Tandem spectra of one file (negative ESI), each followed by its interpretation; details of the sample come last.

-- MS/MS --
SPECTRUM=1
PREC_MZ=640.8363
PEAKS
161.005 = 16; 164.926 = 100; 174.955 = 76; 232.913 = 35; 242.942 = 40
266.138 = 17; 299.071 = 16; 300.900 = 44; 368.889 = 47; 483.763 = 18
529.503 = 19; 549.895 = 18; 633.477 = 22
Reads as inorganic or metal-containing ion. Observed at 875 s. Collision energy 35.

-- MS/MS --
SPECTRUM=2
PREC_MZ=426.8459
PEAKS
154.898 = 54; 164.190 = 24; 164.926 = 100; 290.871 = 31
Reads as inorganic or metal-containing ion. Observed at 877 s. Collision energy 35.

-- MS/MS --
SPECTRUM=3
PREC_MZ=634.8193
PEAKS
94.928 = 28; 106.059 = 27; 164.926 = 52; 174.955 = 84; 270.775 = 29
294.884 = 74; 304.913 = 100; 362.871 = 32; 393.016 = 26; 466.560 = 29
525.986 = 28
Reads as inorganic or metal-containing ion. Observed at 876 s. Collision energy 35.

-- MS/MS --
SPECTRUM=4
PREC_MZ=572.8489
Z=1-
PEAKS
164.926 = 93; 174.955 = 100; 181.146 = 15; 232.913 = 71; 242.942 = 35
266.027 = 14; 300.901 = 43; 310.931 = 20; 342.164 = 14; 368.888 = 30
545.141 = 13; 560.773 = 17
Reads as inorganic or metal-containing ion. Observed at 877 s. Collision energy 35.

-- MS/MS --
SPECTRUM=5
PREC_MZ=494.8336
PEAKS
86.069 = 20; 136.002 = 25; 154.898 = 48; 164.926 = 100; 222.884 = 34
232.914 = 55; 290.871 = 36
Reads as inorganic or metal-containing ion. The spectrum may be mixed. Observed at 877 s. Collision energy 35.

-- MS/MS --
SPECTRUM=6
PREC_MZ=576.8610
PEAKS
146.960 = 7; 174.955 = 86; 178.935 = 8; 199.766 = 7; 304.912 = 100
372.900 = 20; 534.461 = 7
Reads as inorganic or metal-containing ion. Observed at 876 s. Collision energy 35.

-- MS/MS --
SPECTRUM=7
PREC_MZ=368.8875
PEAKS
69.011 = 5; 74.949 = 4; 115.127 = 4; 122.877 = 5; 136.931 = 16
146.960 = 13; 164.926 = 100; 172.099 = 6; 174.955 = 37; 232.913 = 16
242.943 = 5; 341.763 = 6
Reads as inorganic or metal-containing ion. The spectrum may be mixed. Observed at 877 s. Collision energy 35.

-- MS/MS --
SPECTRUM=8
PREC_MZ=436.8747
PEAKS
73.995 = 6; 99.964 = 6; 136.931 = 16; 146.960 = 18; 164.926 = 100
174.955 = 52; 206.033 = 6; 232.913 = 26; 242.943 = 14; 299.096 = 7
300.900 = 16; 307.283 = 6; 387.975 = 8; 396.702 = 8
Reads as inorganic or metal-containing ion. Observed at 876 s. Collision energy 35.

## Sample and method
Organism: Homo sapiens
Mass spectrometer: Obitrap ID-X Tribrid
Sample: decomposition stage: Fresh; clinical group: deceased body donor; method: HILIC, negative ESI, metabolomics; time: 2-10 days (fresh, pre-placement); material: tibial bone
Dataset: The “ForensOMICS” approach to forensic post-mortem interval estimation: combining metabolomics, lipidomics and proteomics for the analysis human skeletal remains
